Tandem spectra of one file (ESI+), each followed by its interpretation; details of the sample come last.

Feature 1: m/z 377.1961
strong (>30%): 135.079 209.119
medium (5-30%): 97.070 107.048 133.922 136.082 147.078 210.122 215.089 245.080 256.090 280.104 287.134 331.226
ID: [M+H]+ of C21H28O6, probably Bisphenol A bis(2,3-dihydroxypropyl) ether, CC(C)(c1ccc(OCC(O)CO)cc1)c1ccc(OCC(O)CO)cc1. Likely class: Benzene and substituted derivatives. (p = 0.85). tR 275 s.
Candidates for C21H28O6 [M+H]+, with the chance of each: Bisphenol A bis(2,3-dihydroxypropyl) ether, CC(C)(c1ccc(OCC(O)CO)cc1)c1ccc(OCC(O)CO)cc1 (85%); none of these (15%)
Fragment ions: m/z 107.048 C7H7O+; m/z 135.079 C9H11O+; m/z 245.080 C14H13O4+ (loss of C7H16O2)

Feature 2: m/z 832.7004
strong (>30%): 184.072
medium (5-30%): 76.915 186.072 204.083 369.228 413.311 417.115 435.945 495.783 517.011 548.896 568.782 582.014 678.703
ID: Ion formula probably C47H96N2O7P+. What was isolated is the M+1 isotope of that ion. tR 387 s.

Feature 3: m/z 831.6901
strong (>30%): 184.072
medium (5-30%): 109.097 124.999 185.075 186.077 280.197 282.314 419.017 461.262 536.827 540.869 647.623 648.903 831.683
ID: Ion formula probably C47H96N2O7P+. This scan alone may not settle the call. (p = 0.71). tR 392 s.
Fragment ions: m/z 124.999 C4HN2O3+; m/z 282.314 C19H40N+

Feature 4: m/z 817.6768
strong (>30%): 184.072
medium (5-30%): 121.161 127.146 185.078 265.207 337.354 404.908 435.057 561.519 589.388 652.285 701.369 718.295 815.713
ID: Tentatively the lipid PC O-38:2 (C46H90NO7P, [M+NH4]+). This scan alone may not settle the call. (p = 0.67). tR 397 s.

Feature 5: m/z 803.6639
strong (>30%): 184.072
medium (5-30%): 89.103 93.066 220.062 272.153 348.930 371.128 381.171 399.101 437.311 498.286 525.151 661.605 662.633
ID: Ion formula probably C45H92N2O7P+. tR 412 s.
Fragment ions: m/z 93.066 C2H9N2O2+; m/z 220.062 C11H10NO4+; m/z 437.311 C21H46N2O5P+

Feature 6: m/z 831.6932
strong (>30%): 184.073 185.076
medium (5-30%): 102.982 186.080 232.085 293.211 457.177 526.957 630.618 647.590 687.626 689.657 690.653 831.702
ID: Likely the lipid SM 42:1;O3 (C47H95N2O7P, [M+H]+). (p = 0.74). tR 420 s.
Fragment ions: m/z 293.211 C18H29O3+; m/z 630.618 C42H80NO2+; m/z 690.653 C41H89NO4P+ (loss of C6H7NO3); m/z 831.702 C47H96N2O7P+ precursor

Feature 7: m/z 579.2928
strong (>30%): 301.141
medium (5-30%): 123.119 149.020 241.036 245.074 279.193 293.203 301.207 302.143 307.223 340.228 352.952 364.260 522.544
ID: Ion formula probably C32H44NaO8+. (p = 0.79). tR 444 s.
Fragment ions: m/z 149.020 C6H6NaO3+; m/z 279.193 C15H28NaO3+; m/z 301.141 C16H22NaO4+; m/z 307.223 C17H32NaO3+

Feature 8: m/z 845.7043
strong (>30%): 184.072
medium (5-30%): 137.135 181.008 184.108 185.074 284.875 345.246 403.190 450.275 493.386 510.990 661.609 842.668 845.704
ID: Tentatively the lipid PC O-40:2 (C48H94NO7P, [M+NH4]+). This scan alone may not settle the call. (p = 0.59). tR 461 s.
Fragment ions: m/z 450.275 C25H41NO4P+; m/z 845.704 C48H98N2O7P+ precursor

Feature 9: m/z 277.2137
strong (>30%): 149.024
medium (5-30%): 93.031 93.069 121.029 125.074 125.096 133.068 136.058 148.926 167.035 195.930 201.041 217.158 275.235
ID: Small ions: 125.096 C8H13O+. tR 474 s.

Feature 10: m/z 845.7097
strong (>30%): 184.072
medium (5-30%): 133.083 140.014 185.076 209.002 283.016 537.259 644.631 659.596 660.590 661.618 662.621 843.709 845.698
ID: Likely the lipid PC O-40:2 (C48H94NO7P, [M+NH4]+). (p = 0.74). tR 495 s.
Fragment ions: m/z 644.631 C43H82NO2+; m/z 661.618 C46H79NO+•

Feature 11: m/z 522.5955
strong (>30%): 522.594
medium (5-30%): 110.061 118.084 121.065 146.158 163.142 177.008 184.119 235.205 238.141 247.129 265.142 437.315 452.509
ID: Ion formula probably C36H76N+. This scan alone may not settle the call. Much of the strong signal is not assigned to this ion. tR 503 s.

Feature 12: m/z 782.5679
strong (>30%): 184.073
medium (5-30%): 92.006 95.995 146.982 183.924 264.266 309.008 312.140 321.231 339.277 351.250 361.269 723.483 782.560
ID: C44H81NO8P+; most likely C44H80NO8P as [M+H]+. No structure assigned. Likely class: Glycerophospholipids. (p = 0.90). tR 505 s.

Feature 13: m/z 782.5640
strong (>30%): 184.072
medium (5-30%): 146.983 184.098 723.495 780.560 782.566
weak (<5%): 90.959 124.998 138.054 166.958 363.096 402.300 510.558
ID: Ion formula probably C42H82NNaO8P+. Likely class: Glycerophospholipids. (p = 0.80). tR 529 s.
Fragment ions: m/z 90.959 CO3P+; m/z 138.054 C7H8NO2+; m/z 146.983 C4H4O4P+; m/z 402.300 C25H40NO3+; m/z 510.558 C34H72NO+; m/z 723.495 C39H73NaO8P+ (loss of C3H9N); m/z 782.566 C42H82NNaO8P+ precursor

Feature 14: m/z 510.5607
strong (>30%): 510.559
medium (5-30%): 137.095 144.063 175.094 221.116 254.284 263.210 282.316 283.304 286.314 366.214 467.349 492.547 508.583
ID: Ion formula probably C34H72NO+. tR 534 s.

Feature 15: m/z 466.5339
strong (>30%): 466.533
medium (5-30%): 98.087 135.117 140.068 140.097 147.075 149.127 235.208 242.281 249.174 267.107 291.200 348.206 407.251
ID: Ion formula probably C32H68N+. This scan alone may not settle the call. Much of the strong signal is not assigned to this ion. tR 542 s.

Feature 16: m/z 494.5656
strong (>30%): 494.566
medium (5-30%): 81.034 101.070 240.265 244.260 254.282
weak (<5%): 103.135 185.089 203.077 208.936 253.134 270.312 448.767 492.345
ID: Ion formula probably C34H72N+. tR 563 s.

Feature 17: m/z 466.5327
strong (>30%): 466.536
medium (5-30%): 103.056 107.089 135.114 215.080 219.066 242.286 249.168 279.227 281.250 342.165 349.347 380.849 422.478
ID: Ion formula probably C32H68N+. This scan alone may not settle the call. Much of the strong signal is not assigned to this ion. tR 569 s.

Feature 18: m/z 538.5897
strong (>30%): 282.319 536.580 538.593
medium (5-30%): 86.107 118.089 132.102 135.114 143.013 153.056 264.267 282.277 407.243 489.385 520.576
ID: Ion formula probably C36H76NO+. This scan alone may not settle the call. Much of the strong signal is not assigned to this ion. tR 585 s.

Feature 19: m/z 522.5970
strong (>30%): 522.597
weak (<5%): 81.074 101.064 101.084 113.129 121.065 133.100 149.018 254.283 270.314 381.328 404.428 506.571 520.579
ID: Ion formula probably C36H76N+. tR 587 s.

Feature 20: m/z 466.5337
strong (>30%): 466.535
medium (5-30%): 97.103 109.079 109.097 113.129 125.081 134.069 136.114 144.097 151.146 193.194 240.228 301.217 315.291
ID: Ion formula probably C32H68N+. Much of the strong signal is not assigned to this ion. tR 604 s.

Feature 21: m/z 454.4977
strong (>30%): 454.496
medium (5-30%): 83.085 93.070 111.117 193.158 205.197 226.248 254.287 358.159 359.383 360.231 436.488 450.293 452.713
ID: Composition C30H64NO+; not identified further. This scan alone may not settle the call. tR 613 s.

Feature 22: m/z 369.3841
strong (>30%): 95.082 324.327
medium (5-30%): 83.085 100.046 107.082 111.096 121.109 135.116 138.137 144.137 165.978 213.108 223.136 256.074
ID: Ion formula probably C23H49N2O+. Much of the strong signal is not assigned to this ion. tR 621 s.

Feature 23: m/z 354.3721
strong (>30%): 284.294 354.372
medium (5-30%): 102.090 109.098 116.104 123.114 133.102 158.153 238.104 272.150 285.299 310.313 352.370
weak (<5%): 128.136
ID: C23H48NO+; most likely C23H47NO as [M+H]+. No structure assigned. (p = 0.77). tR 622 s.
Fragment ions: m/z 158.153 C9H20NO+ (loss of C14H28); m/z 284.294 C18H38NO+ (loss of C5H10)

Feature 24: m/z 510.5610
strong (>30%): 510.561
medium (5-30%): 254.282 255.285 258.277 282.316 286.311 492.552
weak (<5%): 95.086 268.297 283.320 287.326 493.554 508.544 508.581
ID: Ion formula probably C34H72NO+. (p = 0.85). tR 623 s.
Candidates for C34H71NO [M+H]+, with the chance of each: N-hexadecyl-N-octadecylhydroxylamine, CCCCCCCCCCCCCCCCCCN(O)CCCCCCCCCCCCCCCC (16%); 1-(hexadecylamino)octadecan-2-ol, CCCCCCCCCCCCCCCCNCC(O)CCCCCCCCCCCCCCCC (13%); 1-(octadecylamino)hexadecan-2-ol, CCCCCCCCCCCCCCCCCCNCC(O)CCCCCCCCCCCCCC (4%); N,N-di(heptadecyl)hydroxylamine, CCCCCCCCCCCCCCCCCN(O)CCCCCCCCCCCCCCCCC (4%); none of these (63%)
Fragment ions: m/z 95.086 C7H11+; m/z 254.282 C17H36N+; m/z 282.316 C19H40N+; m/z 286.311 C18H40NO+; m/z 492.552 C34H70N+ (loss of H2O); m/z 510.561 C34H72NO+ precursor

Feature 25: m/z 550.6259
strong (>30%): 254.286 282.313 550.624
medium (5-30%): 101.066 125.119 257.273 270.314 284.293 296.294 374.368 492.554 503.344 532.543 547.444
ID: Ion formula probably C38H80N+. This scan alone may not settle the call. Much of the strong signal is not assigned to this ion. tR 642 s.

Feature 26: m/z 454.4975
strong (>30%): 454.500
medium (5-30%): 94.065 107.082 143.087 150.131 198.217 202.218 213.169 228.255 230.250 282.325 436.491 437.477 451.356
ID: Composition C30H64NO+; not identified further. This scan alone may not settle the call. tR 646 s.

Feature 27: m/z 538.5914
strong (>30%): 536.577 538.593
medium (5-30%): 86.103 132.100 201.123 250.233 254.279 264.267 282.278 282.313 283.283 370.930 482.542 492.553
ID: Ion formula probably C36H76NO+. tR 649 s.

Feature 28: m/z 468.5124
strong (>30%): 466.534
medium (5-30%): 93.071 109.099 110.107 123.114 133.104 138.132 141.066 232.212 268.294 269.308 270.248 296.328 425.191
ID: Small ions: 141.066 C6H9N2O2+. tR 660 s.

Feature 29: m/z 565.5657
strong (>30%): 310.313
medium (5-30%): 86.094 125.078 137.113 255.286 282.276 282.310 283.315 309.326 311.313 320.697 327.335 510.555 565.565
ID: Ion formula probably C36H73N2O2+. tR 677 s.

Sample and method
Study organism: Pseudomonas aeruginosa group
Instrument: maXis
Setting: pH 5
Material: sputum culture in artificial CF medium
Data set: WinCF pH Experiments
Repository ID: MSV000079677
